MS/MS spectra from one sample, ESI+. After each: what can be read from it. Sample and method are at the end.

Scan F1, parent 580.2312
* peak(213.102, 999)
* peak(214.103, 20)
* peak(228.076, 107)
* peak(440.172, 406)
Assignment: Candidate ion formulas, none certain: C23H38N3O14+, score 0.08. Observed at 4.0 min.

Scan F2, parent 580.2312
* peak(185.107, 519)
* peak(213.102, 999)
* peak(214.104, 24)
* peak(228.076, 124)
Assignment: Candidate ion formulas, none certain: C23H38N3O14+, score 0.08. Observed at 4.0 min.

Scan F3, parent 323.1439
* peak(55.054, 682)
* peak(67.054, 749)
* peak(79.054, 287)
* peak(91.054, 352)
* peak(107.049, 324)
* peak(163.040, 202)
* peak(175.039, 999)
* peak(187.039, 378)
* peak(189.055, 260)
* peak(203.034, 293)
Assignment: By mass alone: 91.054 C7H7+, 79.054 C6H7+, 67.054 C5H7+, 55.054 C4H7+. Observed at 4.0 min.

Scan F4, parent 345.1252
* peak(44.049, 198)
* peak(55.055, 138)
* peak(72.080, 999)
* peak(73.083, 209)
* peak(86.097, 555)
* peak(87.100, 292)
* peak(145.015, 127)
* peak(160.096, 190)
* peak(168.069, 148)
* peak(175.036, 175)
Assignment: By mass alone: 86.097 C5H12N+, 72.080 C4H10N+, 55.055 C4H7+, 44.049 C2H6N+. Observed at 4.0 min.

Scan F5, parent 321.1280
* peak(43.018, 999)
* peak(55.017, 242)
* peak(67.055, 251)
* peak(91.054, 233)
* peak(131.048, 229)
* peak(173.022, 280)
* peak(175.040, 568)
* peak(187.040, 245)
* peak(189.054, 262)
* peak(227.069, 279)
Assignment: By mass alone: 91.054 C7H7+, 67.055 C5H7+, 55.017 C3H3O+, 43.018 C2H3O+. Observed at 4.0 min.

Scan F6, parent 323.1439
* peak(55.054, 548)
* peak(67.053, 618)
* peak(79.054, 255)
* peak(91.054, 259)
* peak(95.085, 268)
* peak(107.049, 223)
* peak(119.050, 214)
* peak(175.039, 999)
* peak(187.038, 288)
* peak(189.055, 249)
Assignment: By mass alone: 95.085 C7H11+, 91.054 C7H7+, 79.054 C6H7+, 55.054 C4H7+. Observed at 4.0 min.

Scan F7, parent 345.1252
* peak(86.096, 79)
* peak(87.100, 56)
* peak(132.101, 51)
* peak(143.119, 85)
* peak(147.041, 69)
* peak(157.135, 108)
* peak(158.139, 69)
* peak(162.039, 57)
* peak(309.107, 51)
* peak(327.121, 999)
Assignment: By mass alone: 158.139 C6H16N5+, 86.096 C5H12N+. Observed at 4.0 min.

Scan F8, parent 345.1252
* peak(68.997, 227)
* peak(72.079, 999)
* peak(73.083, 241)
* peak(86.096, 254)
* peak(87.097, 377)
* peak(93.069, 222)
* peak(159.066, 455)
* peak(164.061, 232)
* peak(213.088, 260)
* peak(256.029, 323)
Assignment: By mass alone: 93.069 C7H9+, 86.096 C5H12N+. Observed at 4.0 min.

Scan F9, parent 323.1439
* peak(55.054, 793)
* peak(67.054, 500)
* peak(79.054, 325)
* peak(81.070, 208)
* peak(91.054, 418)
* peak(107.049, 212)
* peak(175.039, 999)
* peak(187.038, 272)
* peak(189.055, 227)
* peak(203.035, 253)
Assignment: By mass alone: 91.054 C7H7+, 81.070 C6H9+, 79.054 C6H7+, 67.054 C5H7+, 55.054 C4H7+. Observed at 4.0 min.

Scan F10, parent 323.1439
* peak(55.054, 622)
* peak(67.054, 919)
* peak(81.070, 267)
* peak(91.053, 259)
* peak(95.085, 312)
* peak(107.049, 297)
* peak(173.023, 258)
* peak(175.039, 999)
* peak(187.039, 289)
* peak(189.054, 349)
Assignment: By mass alone: 95.085 C7H11+, 91.053 C7H7+, 81.070 C6H9+, 67.054 C5H7+, 55.054 C4H7+. Observed at 4.1 min.

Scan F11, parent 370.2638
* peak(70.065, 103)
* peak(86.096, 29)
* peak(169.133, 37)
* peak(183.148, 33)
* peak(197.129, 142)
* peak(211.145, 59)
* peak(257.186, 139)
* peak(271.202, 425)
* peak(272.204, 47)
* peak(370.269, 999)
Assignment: By mass alone: 86.096 C5H12N+, 70.065 C4H8N+. Observed at 4.1 min.

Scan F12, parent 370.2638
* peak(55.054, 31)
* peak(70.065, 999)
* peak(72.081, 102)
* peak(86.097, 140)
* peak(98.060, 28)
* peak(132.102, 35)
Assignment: By mass alone: 86.097 C5H12N+, 72.081 C4H10N+, 70.065 C4H8N+. Observed at 4.1 min.

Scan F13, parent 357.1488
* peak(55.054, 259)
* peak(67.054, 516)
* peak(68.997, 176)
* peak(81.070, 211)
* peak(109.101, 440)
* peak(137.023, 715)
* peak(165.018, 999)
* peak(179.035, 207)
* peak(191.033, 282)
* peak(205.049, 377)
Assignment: By mass alone: 109.101 C8H13+, 81.070 C6H9+, 67.054 C5H7+, 55.054 C4H7+. Observed at 4.1 min.

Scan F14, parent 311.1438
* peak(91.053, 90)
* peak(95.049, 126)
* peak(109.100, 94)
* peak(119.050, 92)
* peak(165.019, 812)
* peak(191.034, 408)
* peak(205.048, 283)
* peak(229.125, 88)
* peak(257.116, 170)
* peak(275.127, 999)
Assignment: By mass alone: 95.049 C6H7O+. Observed at 4.1 min.

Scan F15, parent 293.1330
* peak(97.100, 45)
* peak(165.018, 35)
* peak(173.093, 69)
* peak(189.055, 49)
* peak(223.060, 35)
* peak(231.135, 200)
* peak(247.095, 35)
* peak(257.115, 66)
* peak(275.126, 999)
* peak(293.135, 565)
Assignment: Ion formula probably C14H22NaO5+. Confidence 0.68. Observed at 4.1 min.
Peak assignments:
97.100: C7H13+
173.093: C10H14NaO+
231.135: C13H20NaO2+
275.126: C14H20NaO4+
293.135: C14H22NaO5+ precursor

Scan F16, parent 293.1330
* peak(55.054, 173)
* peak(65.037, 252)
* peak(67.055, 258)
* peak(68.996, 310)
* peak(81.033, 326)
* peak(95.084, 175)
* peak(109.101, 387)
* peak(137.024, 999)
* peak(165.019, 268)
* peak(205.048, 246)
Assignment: By mass alone: 109.101 C8H13+, 67.055 C5H7+, 55.054 C4H7+. Observed at 4.1 min.

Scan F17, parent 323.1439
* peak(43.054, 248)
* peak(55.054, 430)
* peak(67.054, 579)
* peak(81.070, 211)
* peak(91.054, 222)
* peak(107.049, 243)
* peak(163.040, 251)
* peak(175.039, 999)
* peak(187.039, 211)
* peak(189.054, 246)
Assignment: By mass alone: 91.054 C7H7+, 81.070 C6H9+, 67.054 C5H7+, 55.054 C4H7+, 43.054 C3H7+. Observed at 4.1 min.

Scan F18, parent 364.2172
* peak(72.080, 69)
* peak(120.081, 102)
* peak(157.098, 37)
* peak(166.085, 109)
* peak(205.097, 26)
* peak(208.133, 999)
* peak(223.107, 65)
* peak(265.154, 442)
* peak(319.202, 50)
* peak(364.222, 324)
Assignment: By mass alone: 120.081 C8H10N+, 72.080 C4H10N+. Observed at 4.1 min.

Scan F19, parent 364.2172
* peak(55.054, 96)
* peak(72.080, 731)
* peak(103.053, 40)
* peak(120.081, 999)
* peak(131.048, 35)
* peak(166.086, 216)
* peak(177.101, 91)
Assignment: By mass alone: 120.081 C8H10N+, 72.080 C4H10N+, 55.054 C4H7+. Observed at 4.1 min.

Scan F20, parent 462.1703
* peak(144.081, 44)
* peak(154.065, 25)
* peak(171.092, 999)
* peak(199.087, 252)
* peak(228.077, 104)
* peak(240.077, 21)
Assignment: Candidate ion formulas, none certain: C18H28N3O11+, score 0.35. Observed at 4.1 min.

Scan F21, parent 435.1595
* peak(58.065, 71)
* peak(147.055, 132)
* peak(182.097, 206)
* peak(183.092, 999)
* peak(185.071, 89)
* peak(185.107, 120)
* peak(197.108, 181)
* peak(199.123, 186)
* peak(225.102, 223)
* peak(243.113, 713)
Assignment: Candidate ion formulas, none certain: C17H27N2O11+, score 0.50. The first would be C17H26N2O11 as [M+H]+. Assuming C17H27N2O11+: peaks explained: 243.113 C14H15N2O2+, 225.102 C14H13N2O+, 199.123 C13H15N2+, 197.108 C13H13N2+, 185.107 C12H13N2+, 185.071 C11H9N2O+, 183.092 C12H11N2+, 182.097 C13H12N+, 147.055 C8H7N2O+, 58.065 C3H8N+. Observed at 4.1 min.

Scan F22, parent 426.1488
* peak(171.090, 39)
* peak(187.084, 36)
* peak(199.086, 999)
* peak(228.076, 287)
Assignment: Candidate ion formulas, none certain: C14H30NNaO10P+, score 0.14. Observed at 4.1 min.

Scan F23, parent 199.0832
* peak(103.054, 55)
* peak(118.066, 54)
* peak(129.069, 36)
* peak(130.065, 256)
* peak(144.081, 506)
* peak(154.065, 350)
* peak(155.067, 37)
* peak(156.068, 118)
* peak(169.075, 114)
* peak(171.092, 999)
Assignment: Ion formula probably C7H11N4O3+. The call may need more than this one scan. Much of the strong signal is not assigned to this ion. Observed at 4.1 min.

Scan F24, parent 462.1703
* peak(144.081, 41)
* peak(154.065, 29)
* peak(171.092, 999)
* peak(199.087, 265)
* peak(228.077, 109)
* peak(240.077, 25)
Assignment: Candidate ion formulas, none certain: C18H28N3O11+, score 0.46. Observed at 4.2 min.

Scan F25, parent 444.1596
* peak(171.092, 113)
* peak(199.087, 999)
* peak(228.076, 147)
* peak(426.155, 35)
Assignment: Candidate ion formulas, none certain: C18H26N3O10+, score 0.41. Observed at 4.2 min.

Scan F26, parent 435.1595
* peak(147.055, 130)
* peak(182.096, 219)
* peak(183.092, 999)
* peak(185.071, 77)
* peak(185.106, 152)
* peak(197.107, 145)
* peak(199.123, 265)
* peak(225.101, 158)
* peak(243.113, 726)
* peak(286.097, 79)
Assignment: Candidate ion formulas, none certain: C17H27N2O11+, score 0.42. Observed at 4.2 min.

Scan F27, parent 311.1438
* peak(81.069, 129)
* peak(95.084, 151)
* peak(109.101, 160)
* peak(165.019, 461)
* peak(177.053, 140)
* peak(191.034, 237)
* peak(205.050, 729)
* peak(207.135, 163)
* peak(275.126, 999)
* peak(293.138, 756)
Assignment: By mass alone: 109.101 C8H13+. Observed at 4.2 min.

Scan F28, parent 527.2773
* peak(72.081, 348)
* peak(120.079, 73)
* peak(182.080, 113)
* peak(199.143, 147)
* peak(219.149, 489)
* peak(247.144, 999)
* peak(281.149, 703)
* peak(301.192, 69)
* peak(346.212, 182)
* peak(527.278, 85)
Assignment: Candidate ion formulas, none certain: C26H43N2O7S+, score 0.08. By mass alone: 72.081 C4H10N+. Observed at 4.2 min.

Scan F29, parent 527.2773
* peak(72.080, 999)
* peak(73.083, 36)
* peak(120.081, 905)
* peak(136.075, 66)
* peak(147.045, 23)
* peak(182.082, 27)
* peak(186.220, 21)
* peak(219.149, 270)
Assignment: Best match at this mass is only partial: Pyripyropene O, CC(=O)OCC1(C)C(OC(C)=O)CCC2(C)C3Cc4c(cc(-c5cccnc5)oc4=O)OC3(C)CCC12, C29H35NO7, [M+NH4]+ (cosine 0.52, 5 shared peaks). Candidate ion formulas, none certain: C26H43N2O7S+, score 0.14. By mass alone: 120.081 C8H10N+, 72.080 C4H10N+. Observed at 4.2 min.

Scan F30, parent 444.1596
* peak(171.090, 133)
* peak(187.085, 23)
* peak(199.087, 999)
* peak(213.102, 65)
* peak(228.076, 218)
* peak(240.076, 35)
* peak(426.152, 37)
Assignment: Candidate ion formulas, none certain: C14H32NNaO11P+, score 0.13. Observed at 4.2 min.

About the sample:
Species: Penicillium atrosanguineum
Acquired on: 6545 Q-TOF LC/MS
Preparation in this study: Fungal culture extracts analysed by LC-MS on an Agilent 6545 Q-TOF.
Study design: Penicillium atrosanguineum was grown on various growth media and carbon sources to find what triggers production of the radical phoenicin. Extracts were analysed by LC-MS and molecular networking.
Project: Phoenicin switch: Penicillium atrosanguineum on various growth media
